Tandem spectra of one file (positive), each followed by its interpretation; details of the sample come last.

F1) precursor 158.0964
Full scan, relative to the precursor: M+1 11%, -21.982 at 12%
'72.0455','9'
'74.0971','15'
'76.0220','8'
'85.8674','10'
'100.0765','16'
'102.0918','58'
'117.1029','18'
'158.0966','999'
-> Tentative composition C11H12N+. This scan alone may not settle the call. Retention 897 s. Collision energy 30.

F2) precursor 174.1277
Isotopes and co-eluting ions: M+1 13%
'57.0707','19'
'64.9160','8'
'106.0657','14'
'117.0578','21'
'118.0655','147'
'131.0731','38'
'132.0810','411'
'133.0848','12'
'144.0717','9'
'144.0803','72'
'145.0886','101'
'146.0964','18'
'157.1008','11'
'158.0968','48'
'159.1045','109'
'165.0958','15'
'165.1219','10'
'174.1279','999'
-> [M+H]+ of C12H15N, probably 2,2,4-Trimethyl-1,2-dihydroquinoline, CC1=CC(C)(C)Nc2ccccc21. Class: Quinolines and derivatives. Confidence 0.87. Retention 894 s. Collision energy 30.
Possible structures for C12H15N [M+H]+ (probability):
2,2,4-Trimethyl-1,2-dihydroquinoline, CC1=CC(C)(C)Nc2ccccc21, p=0.87
not listed, p=0.13
Assigned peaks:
174.1279: precursor
159.1045: C11H13N+•
158.0968: C11H12N+ (loss of CH4)
146.0964: C10H12N+ (loss of C2H4)
145.0886: C10H11N+•
132.0810: C9H10N+ (loss of C3H6)
118.0655: C8H8N+ (loss of C4H8)
57.0707: C4H9+

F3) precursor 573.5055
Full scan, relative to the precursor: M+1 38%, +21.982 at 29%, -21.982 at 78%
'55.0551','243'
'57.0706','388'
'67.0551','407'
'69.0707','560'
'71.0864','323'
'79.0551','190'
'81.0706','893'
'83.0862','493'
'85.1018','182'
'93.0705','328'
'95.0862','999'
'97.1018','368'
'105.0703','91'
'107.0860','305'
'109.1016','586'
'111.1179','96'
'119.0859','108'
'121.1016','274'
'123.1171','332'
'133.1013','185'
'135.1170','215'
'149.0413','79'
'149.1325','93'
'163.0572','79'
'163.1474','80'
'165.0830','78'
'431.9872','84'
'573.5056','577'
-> By mass alone: 149.1325 C11H17+, 135.1170 C10H15+, 133.1013 C10H13+, 123.1171 C9H15+, 121.1016 C9H13+, 119.0859 C9H11+, 111.1179 C8H15+, 109.1016 C8H13+, 107.0860 C8H11+, 105.0703 C8H9+, 97.1018 C7H13+, 95.0862 C7H11+, 93.0705 C7H9+, 85.1018 C6H13+, 83.0862 C6H11+, 81.0706 C6H9+, 79.0551 C6H7+, 71.0864 C5H11+, 69.0707 C5H9+, 67.0551 C5H7+, 57.0706 C4H9+, 55.0551 C4H7+. Candidate ion formulas, none certain: C41H65O+ 0.48. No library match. Retention 892 s. Collision energy 30.

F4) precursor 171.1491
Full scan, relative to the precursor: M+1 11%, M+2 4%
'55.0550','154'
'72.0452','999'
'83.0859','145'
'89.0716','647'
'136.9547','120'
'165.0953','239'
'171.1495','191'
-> C9H19N2O+; most likely C9H18N2O as [M+H]+. No structure assigned. Confidence 0.88. Retention 894 s. Collision energy 30.
Possible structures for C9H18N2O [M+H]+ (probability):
3-Cyclohexyl-1,1-dimethylurea, CN(C)C(=O)NC1CCCCC1, p=0.14
not listed, p=0.86
Assigned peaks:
171.1495: precursor
89.0716: C3H9N2O+ (loss of C6H10)
83.0859: C6H11+ (loss of C3H8N2O)
72.0452: C3H6NO+ (loss of C6H13N)
55.0550: C4H7+

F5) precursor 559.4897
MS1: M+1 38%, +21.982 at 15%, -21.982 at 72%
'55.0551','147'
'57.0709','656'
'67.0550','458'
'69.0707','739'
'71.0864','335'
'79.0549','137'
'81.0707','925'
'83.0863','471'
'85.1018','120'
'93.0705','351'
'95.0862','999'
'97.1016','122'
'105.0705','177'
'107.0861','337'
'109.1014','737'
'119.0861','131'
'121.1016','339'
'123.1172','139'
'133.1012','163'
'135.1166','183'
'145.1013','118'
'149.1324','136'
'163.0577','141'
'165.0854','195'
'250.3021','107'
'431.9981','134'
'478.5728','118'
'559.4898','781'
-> By mass alone: 149.1324 C11H17+, 145.1013 C11H13+, 135.1166 C10H15+, 133.1012 C10H13+, 123.1172 C9H15+, 121.1016 C9H13+, 119.0861 C9H11+, 109.1014 C8H13+, 107.0861 C8H11+, 105.0705 C8H9+, 97.1016 C7H13+, 95.0862 C7H11+, 93.0705 C7H9+, 85.1018 C6H13+, 83.0863 C6H11+, 81.0707 C6H9+, 79.0549 C6H7+, 71.0864 C5H11+, 69.0707 C5H9+, 67.0550 C5H7+, 57.0709 C4H9+, 55.0551 C4H7+. Formula: undetermined. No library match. Retention 892 s. Collision energy 30.

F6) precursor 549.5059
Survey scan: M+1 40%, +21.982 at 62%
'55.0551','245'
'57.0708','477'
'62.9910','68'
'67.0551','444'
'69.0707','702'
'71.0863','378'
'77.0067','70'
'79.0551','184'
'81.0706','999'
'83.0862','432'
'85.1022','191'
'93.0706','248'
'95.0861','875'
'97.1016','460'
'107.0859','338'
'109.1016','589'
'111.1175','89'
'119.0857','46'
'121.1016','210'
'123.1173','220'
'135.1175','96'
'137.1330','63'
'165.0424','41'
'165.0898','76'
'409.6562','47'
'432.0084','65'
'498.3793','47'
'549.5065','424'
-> By mass alone: 137.1330 C10H17+, 135.1175 C10H15+, 123.1173 C9H15+, 121.1016 C9H13+, 111.1175 C8H15+, 109.1016 C8H13+, 107.0859 C8H11+, 97.1016 C7H13+, 95.0861 C7H11+, 93.0706 C7H9+, 85.1022 C6H13+, 83.0862 C6H11+, 81.0706 C6H9+, 79.0551 C6H7+, 71.0863 C5H11+, 69.0707 C5H9+, 67.0551 C5H7+, 57.0708 C4H9+, 55.0551 C4H7+. Candidate ion formulas, none certain: C36H69OS+ 0.13. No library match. Retention 897 s. Collision energy 30.

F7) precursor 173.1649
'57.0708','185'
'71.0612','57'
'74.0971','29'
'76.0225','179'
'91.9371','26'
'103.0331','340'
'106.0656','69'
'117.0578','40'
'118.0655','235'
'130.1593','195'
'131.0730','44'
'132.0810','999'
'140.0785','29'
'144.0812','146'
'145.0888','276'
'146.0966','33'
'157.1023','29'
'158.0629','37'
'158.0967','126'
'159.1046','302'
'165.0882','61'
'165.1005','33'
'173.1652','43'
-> Tentative composition C9H21N2O+. This spectrum alone may not be enough to confirm it. Some main peaks are unassigned, so the spectrum may be mixed. The spectrum may be mixed. Retention 894 s. Collision energy 30.

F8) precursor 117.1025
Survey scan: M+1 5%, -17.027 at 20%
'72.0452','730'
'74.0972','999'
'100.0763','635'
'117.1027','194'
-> [M+H]+ of C5H12N2O, probably 1,1-diethylurea, CCN(CC)C(N)=O. Class: Organic carbonic acids and derivatives. Confidence 0.75. Retention 896 s. Collision energy 30.
Possible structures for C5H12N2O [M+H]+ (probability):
1,1-diethylurea, CCN(CC)C(N)=O, p=0.75
not listed, p=0.25
Assigned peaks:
117.1027: precursor
100.0763: C5H10NO+ (loss of NH3)
74.0972: C4H12N+ (loss of HNCO)
72.0452: C3H6NO+ (loss of C2H7N)

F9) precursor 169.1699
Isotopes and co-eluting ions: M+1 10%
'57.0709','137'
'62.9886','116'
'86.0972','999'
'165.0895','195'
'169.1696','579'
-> C10H21N2+; most likely C10H20N2 as [M+H]+. No structure assigned. Confidence 0.77. Retention 895 s. Collision energy 30.
Possible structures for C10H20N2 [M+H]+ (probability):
4-Piperidinopiperidine, C1CCN(C2CCNCC2)CC1, p=0.34
3-amino-4,4-dimethyl-2-propan-2-ylpentanenitrile, CC(C)C(C#N)C(N)C(C)(C)C, p=0.05
2-(butan-2-ylamino)-4-methylpentanenitrile, CCC(C)NC(C#N)CC(C)C, p=0.03
not listed, p=0.58
Assigned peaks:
169.1696: precursor
86.0972: C5H12N+ (loss of C5H9N)
57.0709: C4H9+

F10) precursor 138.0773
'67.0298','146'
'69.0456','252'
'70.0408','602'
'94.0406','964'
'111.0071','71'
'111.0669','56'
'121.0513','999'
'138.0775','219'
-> C5H8N5+; most likely C5H7N5 as [M+H]+. No structure assigned. Confidence 0.73. The spectrum may be mixed. Retention 895 s. Collision energy 30.
Assigned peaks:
138.0775: precursor
121.0513: C5H5N4+ (loss of NH3)
111.0669: C4H7N4+ (loss of HCN)
94.0406: C4H4N3+ (loss of CH4N2)
69.0456: C3H5N2+ (loss of C2H3N3)
67.0298: C3H3N2+ (loss of C2H5N3)

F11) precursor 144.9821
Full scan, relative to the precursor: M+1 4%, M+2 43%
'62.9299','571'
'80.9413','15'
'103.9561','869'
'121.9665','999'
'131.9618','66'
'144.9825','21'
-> Likely inorganic or metal-containing ion. Confidence 0.80. Retention 893 s. Collision energy 30.

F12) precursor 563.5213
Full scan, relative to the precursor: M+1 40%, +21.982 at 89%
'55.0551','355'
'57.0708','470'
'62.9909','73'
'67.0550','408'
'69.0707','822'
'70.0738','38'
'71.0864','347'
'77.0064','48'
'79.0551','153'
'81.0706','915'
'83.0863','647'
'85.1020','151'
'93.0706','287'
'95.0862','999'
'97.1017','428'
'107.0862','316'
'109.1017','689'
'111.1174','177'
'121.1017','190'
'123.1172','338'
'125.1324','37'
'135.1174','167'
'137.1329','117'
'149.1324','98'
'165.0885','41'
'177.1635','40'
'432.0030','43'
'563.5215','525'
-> Candidate ion formulas, none certain: C40H67O+ 0.55. If right, neutral C40H66O, [M+H]+. Assuming C40H67O+: fragments: 149.1324 C11H17+, 137.1329 C10H17+, 135.1174 C10H15+, 123.1172 C9H15+, 121.1017 C9H13+, 111.1174 C8H15+, 109.1017 C8H13+, 107.0862 C8H11+, 97.1017 C7H13+, 95.0862 C7H11+, 93.0706 C7H9+, 85.1020 C6H13+, 83.0863 C6H11+, 81.0706 C6H9+, 79.0551 C6H7+, 71.0864 C5H11+, 69.0707 C5H9+, 67.0550 C5H7+, 57.0708 C4H9+, 55.0551 C4H7+. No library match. Retention 893 s. Collision energy 30.

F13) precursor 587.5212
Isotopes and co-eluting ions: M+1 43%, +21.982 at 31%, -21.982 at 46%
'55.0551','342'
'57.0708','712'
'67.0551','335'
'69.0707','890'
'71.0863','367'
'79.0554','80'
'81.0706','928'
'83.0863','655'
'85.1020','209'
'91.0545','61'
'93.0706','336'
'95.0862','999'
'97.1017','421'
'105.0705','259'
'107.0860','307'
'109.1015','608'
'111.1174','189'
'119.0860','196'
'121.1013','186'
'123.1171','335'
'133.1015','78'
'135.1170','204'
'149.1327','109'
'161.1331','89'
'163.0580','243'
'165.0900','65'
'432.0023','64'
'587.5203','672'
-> By mass alone: 161.1331 C12H17+, 149.1327 C11H17+, 135.1170 C10H15+, 133.1015 C10H13+, 123.1171 C9H15+, 121.1013 C9H13+, 119.0860 C9H11+, 111.1174 C8H15+, 109.1015 C8H13+, 107.0860 C8H11+, 105.0705 C8H9+, 97.1017 C7H13+, 95.0862 C7H11+, 93.0706 C7H9+, 91.0545 C7H7+, 85.1020 C6H13+, 83.0863 C6H11+, 81.0706 C6H9+, 79.0554 C6H7+, 71.0863 C5H11+, 69.0707 C5H9+, 67.0551 C5H7+, 57.0708 C4H9+, 55.0551 C4H7+. Candidate ion formulas, none certain: C35H71O6+ 0.33; C42H67O+ 0.15. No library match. Retention 893 s. Collision energy 30.

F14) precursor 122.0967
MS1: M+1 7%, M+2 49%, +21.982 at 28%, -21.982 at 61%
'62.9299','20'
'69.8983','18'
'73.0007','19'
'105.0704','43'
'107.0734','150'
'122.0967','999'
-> C8H12N+; most likely C8H11N as [M+H]+. No structure assigned. Confidence 0.78. Retention 896 s. Collision energy 30.
Possible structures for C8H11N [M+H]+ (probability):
2,6-Xylidine, Cc1cccc(C)c1N, p=0.30
2,5-Xylidine, Cc1ccc(C)c(N)c1, p=0.09
3,4-Dimethylaniline, Cc1ccc(N)cc1C, p=0.08
not listed, p=0.53
Assigned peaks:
122.0967: precursor
107.0734: C7H9N+•
105.0704: C8H9+ (loss of NH3)

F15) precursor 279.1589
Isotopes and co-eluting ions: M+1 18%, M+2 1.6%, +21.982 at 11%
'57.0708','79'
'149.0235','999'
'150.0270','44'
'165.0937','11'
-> [M+H]+ of C16H22O4; a weak lead is Dibutyl phthalate, CCCCOC(=O)c1ccccc1C(=O)OCCCC or something close to it. Class: Benzene and substituted derivatives. Confidence 0.55. Retention 895 s. Collision energy 30.
Possible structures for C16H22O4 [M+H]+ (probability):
Dibutyl phthalate, CCCCOC(=O)c1ccccc1C(=O)OCCCC, p=0.55
Diisobutyl phthalate, CC(C)COC(=O)c1ccccc1C(=O)OCC(C)C, p=0.11
not listed, p=0.34
Assigned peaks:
149.0235: C8H5O3+
57.0708: C4H9+

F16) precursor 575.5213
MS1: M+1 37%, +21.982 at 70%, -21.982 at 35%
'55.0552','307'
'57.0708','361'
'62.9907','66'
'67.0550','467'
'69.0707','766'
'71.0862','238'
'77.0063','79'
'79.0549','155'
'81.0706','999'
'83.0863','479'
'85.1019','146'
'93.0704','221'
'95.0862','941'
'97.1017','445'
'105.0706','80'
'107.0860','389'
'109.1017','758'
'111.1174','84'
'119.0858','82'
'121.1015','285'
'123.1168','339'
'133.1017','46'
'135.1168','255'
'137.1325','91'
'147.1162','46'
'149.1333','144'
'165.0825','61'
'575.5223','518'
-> By mass alone: 149.1333 C11H17+, 137.1325 C10H17+, 135.1168 C10H15+, 123.1168 C9H15+, 121.1015 C9H13+, 119.0858 C9H11+, 111.1174 C8H15+, 109.1017 C8H13+, 107.0860 C8H11+, 105.0706 C8H9+, 97.1017 C7H13+, 95.0862 C7H11+, 93.0704 C7H9+, 85.1019 C6H13+, 83.0863 C6H11+, 81.0706 C6H9+, 79.0549 C6H7+, 71.0862 C5H11+, 69.0707 C5H9+, 67.0550 C5H7+, 57.0708 C4H9+, 55.0552 C4H7+. Candidate ion formulas, none certain: C41H67O+ 0.47. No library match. Retention 892 s. Collision energy 30.

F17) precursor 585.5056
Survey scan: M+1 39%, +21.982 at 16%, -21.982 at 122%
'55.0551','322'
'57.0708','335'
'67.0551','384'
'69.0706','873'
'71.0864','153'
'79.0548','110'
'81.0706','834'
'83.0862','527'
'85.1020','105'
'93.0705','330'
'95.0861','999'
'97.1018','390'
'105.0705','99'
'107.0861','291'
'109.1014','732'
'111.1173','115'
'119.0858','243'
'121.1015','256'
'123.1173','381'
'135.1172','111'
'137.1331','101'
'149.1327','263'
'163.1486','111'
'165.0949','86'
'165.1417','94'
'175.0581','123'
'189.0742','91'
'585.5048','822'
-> By mass alone: 163.1486 C12H19+, 149.1327 C11H17+, 137.1331 C10H17+, 135.1172 C10H15+, 123.1173 C9H15+, 121.1015 C9H13+, 119.0858 C9H11+, 111.1173 C8H15+, 109.1014 C8H13+, 107.0861 C8H11+, 105.0705 C8H9+, 97.1018 C7H13+, 95.0861 C7H11+, 93.0705 C7H9+, 85.1020 C6H13+, 83.0862 C6H11+, 81.0706 C6H9+, 79.0548 C6H7+, 71.0864 C5H11+, 69.0706 C5H9+, 67.0551 C5H7+, 57.0708 C4H9+, 55.0551 C4H7+. Formula: undetermined. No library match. Retention 896 s. Collision energy 30.

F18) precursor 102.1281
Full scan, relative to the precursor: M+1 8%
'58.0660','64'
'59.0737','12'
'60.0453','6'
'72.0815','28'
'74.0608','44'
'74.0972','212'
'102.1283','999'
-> [M+H]+ of C6H15N, probably Triethylamine, CCN(CC)CC. Class: Organonitrogen compounds. Confidence 0.76. Retention 891 s. Collision energy 30.
Possible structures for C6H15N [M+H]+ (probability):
Triethylamine, CCN(CC)CC, p=0.76
not listed, p=0.24
Assigned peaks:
102.1283: precursor
74.0972: C4H12N+ (loss of C2H4)
72.0815: C4H10N+ (loss of C2H6)
58.0660: C3H8N+ (loss of C3H8)

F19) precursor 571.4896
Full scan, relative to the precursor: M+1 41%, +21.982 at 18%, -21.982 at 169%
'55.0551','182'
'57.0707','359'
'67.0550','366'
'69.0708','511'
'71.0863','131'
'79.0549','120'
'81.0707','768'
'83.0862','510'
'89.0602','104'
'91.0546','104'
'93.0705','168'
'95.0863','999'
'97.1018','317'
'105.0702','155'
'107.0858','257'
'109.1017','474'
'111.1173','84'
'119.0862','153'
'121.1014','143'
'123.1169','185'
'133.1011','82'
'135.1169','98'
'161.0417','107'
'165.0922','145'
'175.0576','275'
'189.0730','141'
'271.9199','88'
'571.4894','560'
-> By mass alone: 135.1169 C10H15+, 133.1011 C10H13+, 123.1169 C9H15+, 121.1014 C9H13+, 119.0862 C9H11+, 111.1173 C8H15+, 109.1017 C8H13+, 107.0858 C8H11+, 105.0702 C8H9+, 97.1018 C7H13+, 95.0863 C7H11+, 93.0705 C7H9+, 91.0546 C7H7+, 89.0602 C4H9O2+, 83.0862 C6H11+, 81.0707 C6H9+, 79.0549 C6H7+, 71.0863 C5H11+, 69.0708 C5H9+, 67.0550 C5H7+, 57.0707 C4H9+, 55.0551 C4H7+. Formula: undetermined. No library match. Retention 890 s. Collision energy 30.

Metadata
Organism or sample type: Homo sapiens
Mass spectrometer: Thermo Q Exactive Orbitrap
Method: positive mode, reversed phase
Strain: 5637 bladder cancer cell line
Material: cultured cells
Time: 24 h
This injection: sample source: T24 cells; treatment: Hypoxia plus glucose restriction
Title: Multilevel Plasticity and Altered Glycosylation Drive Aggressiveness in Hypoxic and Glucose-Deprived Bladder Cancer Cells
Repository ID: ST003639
